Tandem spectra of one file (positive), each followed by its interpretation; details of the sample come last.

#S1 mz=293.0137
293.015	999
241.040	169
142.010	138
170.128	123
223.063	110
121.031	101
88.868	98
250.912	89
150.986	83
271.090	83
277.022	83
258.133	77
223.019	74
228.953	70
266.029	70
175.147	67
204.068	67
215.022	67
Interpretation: Best ion formula, uncertain: C9H10N4NaO2S2+. This scan alone may not settle the call. Eluted at 2.2 min.

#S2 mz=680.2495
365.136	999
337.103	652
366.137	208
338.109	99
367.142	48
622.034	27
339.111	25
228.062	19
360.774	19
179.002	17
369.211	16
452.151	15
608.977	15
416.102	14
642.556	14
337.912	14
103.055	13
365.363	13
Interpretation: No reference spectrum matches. Ranked ion formulas (unconfirmed): C39H38NO10+ (score 0.15, explains 78%). Eluted at 2.3 min.

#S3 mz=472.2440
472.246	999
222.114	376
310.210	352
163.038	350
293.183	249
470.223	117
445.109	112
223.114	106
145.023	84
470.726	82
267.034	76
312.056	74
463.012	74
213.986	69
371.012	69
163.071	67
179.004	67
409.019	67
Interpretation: C25H34N3O6+; most likely C25H33N3O6 as [M+H]+. No structure assigned. Eluted at 2.3 min.

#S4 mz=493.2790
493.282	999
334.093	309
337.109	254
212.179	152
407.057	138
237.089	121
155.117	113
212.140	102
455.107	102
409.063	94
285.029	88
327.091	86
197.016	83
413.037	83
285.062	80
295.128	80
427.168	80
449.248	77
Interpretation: Best ion formula, uncertain: C28H37N4O4+. This scan alone may not settle the call. Eluted at 2.4 min.

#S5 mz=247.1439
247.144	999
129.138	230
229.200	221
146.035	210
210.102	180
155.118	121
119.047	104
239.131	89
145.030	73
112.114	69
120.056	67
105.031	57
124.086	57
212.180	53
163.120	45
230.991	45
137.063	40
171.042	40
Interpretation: Best ion formula, uncertain: C14H19N2O2+. This scan alone may not settle the call. Eluted at 2.5 min.

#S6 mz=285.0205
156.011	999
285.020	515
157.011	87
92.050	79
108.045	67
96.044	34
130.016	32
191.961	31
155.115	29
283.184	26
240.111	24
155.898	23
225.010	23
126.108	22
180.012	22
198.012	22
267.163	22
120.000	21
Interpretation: Likely Sulfachloropyridazine, Nc1ccc(S(=O)(=O)Nc2ccc(Cl)nn2)cc1 (C10H9ClN4O2S, [M+H]+). Estimated probability 0.73. Eluted at 2.5 min.
Possible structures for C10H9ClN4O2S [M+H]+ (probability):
  Sulfachloropyridazine, Nc1ccc(S(=O)(=O)Nc2ccc(Cl)nn2)cc1 0.73
  Sulfaclozine, Nc1ccc(S(=O)(=O)Nc2cncc(Cl)n2)cc1 0.09
  other 0.18
Peaks:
  92.050 C6H6N+ (*c1ccc(N)cc1)
  108.045 C6H6NO+
  156.011 C6H6NO2S+ (*S(=O)(=O)c1ccc(N)cc1)
  285.020 C10H10ClN4O2S+ precursor

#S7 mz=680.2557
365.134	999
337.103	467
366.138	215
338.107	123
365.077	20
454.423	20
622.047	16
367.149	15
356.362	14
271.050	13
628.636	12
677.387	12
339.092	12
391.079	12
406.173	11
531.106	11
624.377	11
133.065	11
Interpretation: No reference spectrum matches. Ranked ion formulas (unconfirmed): C32H42NO15+ (score 0.28, explains 74%). Eluted at 2.6 min.

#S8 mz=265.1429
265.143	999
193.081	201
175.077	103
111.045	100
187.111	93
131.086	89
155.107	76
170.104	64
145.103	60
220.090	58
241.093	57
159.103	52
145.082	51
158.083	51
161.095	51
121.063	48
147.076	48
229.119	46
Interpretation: The ion is C15H21O4+. Eluted at 2.7 min.

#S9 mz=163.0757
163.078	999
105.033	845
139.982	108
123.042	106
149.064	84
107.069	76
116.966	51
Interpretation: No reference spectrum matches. Ranked ion formulas (unconfirmed): C10H11O2+ (score 0.61, explains 39%). Eluted at 2.7 min.

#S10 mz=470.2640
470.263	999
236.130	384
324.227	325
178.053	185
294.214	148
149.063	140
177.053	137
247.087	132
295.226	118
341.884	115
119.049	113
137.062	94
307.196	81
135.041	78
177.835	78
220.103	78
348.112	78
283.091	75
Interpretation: Best ion formula, uncertain: C26H36N3O5+. This scan alone may not settle the call. Estimated probability 0.81. Eluted at 2.7 min.
Peaks:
  119.049 C8H7O+
  135.041 C3H7N2O4+
  236.130 C13H18NO3+
  247.087 C16H11N2O+
  295.226 C18H31O3+
  324.227 C17H30N3O3+
  470.263 C26H36N3O5+ precursor

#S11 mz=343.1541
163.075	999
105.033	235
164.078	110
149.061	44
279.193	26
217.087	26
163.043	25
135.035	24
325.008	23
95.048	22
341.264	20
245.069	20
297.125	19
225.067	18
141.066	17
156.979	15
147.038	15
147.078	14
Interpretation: Tentatively Di(propylene glycol) dibenzoate, CC(COCC(C)OC(=O)c1ccccc1)OC(=O)c1ccccc1 or a related isomer (C20H22O5, [M+H]+). This scan alone may not settle the call. Estimated probability 0.66. Eluted at 2.7 min.
Possible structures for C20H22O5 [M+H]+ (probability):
  Di(propylene glycol) dibenzoate, CC(COCC(C)OC(=O)c1ccccc1)OC(=O)c1ccccc1 0.43
  2-(2-benzoyloxypropoxy)propyl benzoate, CC(COC(=O)c1ccccc1)OCC(C)OC(=O)c1ccccc1 0.07
  3-(3-benzoyloxypropoxy)propyl benzoate, O=C(OCCCOCCCOC(=O)c1ccccc1)c1ccccc1 0.05
  other 0.45
Peaks:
  105.033 C7H5O+
  163.075 C10H11O2+

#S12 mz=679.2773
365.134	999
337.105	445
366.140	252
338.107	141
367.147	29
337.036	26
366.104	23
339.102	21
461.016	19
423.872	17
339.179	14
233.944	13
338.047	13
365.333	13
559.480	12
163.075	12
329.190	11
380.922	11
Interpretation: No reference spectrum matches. Ranked ion formulas (unconfirmed): C37H43O12+ (score 0.30, explains 80%). Eluted at 2.9 min.

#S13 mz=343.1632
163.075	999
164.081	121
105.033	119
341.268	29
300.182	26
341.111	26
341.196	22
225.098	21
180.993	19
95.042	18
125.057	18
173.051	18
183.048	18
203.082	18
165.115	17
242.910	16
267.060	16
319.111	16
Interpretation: C17H24N2NaO4+; most likely C17H24N2O4 as [M+Na]+. No structure assigned. This ion alone may not settle the call. Estimated probability 0.73. Eluted at 2.9 min.
Peaks:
  105.033 C7H5O+
  163.075 C10H11O2+

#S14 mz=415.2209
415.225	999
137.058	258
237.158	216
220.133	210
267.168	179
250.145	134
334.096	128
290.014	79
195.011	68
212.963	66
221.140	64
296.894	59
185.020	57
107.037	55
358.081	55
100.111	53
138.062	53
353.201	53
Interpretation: Best ion formula, uncertain: C23H31N2O5+. This scan alone may not settle the call. Eluted at 3.0 min.

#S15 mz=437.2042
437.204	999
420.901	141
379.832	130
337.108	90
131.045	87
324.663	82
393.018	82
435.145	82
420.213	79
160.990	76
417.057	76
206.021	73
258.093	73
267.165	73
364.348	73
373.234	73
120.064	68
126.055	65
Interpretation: Best ion formula, uncertain: C23H30N2NaO5+. This scan alone may not settle the call. Eluted at 3.0 min.

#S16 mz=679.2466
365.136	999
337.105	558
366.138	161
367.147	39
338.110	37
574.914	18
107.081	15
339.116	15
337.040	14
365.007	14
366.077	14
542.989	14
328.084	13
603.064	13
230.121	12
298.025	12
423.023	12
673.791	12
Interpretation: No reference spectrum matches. No confident formula. Eluted at 3.0 min.

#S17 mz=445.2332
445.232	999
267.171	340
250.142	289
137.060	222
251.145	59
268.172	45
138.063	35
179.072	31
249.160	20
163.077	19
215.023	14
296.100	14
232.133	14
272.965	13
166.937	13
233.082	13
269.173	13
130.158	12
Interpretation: [M+H]+ of C24H32N2O6; best candidate, uncertain: JBIR-94, COc1cc(CCC(=O)NCCCCNC(=O)CCc2ccc(O)c(OC)c2)ccc1O. Estimated probability 0.64. Eluted at 3.1 min.
Possible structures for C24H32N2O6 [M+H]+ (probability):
  JBIR-94, COc1cc(CCC(=O)NCCCCNC(=O)CCc2ccc(O)c(OC)c2)ccc1O 0.64
  other 0.36
Peaks:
  137.060 C8H9O2+
  179.072 C10H11O3+
  232.133 C14H18NO2+
  249.160 C14H21N2O2+
  267.171 C14H23N2O3+
  445.232 C24H33N2O6+ precursor

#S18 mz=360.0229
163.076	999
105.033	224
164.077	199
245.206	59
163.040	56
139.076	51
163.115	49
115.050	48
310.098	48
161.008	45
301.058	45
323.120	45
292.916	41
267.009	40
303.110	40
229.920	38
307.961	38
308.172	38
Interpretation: Best ion formula, uncertain: C17H15BrNO3+. Estimated probability 0.58. Eluted at 3.2 min.
Peaks:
  105.033 C7H5O+
  139.076 C8H11O2+
  163.040 C9H7O3+
  163.076 C10H11O2+

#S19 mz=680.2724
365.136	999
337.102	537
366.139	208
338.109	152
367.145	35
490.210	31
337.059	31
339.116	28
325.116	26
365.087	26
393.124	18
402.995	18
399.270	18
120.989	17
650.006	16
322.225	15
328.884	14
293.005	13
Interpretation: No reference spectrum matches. Ranked ion formulas (unconfirmed): C36H42NO12+ (score 0.18, explains 88%). Eluted at 3.3 min.

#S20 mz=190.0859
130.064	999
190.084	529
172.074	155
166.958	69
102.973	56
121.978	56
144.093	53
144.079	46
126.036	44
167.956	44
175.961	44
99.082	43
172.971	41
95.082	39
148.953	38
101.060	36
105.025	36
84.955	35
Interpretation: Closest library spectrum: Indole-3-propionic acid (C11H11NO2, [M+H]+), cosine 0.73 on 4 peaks; too weak to name it. Ranked ion formulas (unconfirmed): C11H12NO2+ (score 0.74, explains 28%). The first would be C11H11NO2 as [M+H]+. Precursor loses H2O to 172.074, C2H4O2 to 130.064. Eluted at 3.3 min.

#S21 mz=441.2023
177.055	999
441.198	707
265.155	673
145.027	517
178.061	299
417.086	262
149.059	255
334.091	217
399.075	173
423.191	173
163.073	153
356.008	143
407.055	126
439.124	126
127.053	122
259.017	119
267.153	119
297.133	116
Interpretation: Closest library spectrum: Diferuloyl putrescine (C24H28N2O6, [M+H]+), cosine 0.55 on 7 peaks; too weak to name it. No confident formula. Precursor loses H2O to 423.191. Eluted at 3.4 min.

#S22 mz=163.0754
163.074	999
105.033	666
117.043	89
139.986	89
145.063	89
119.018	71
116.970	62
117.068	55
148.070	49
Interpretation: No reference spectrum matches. Ranked ion formulas (unconfirmed): C10H11O2+ (score 0.83, explains 30%). Eluted at 3.5 min.

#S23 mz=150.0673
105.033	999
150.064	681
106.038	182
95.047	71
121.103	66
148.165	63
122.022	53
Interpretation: Best ion formula, uncertain: C7H8N3O+. Eluted at 3.6 min.

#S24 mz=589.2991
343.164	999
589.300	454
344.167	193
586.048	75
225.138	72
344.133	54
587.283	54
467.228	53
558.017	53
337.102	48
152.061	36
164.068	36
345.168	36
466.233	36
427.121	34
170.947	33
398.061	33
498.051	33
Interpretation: [M+H]+ of C33H40N4O6; best candidate, uncertain: C=CC1=C(C)C(CC2=NC(=Cc3[nH]c(CC4NC(=O)C(C)=C4CC)c(C)c3CCC(=O)O)C(CCC(=O)O)=C2C)NC1=O. Likely class: Tetrapyrroles and derivatives. This scan alone may not settle the call. Estimated probability 0.54. Eluted at 3.6 min.
Possible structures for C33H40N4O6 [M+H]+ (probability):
  C=CC1=C(C)C(CC2=NC(=Cc3[nH]c(CC4NC(=O)C(C)=C4CC)c(C)c3CCC(=O)O)C(CCC(=O)O)=C2C)NC1=O 0.54
  other 0.46
Peaks:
  225.138 C15H17N2+
  467.228 C25H31N4O5+
  589.300 C33H41N4O6+ precursor

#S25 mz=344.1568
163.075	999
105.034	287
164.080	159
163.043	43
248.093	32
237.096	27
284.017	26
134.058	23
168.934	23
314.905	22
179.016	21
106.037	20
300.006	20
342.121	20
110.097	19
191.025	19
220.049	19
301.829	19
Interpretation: [M+H]+ of C20H22O5; best candidate, uncertain: Di(propylene glycol) dibenzoate, CC(COCC(C)OC(=O)c1ccccc1)OC(=O)c1ccccc1. The selected precursor is its M+1 isotope peak. Estimated probability 0.53. Eluted at 3.7 min.

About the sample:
Source: Homo sapiens
Mass spectrometer: impact
Clinical group: healthy
Time: day 24
Extract: ethanol-water (9:1)
Material: feces
Method: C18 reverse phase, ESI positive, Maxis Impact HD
Data set: Malawi Legume Study
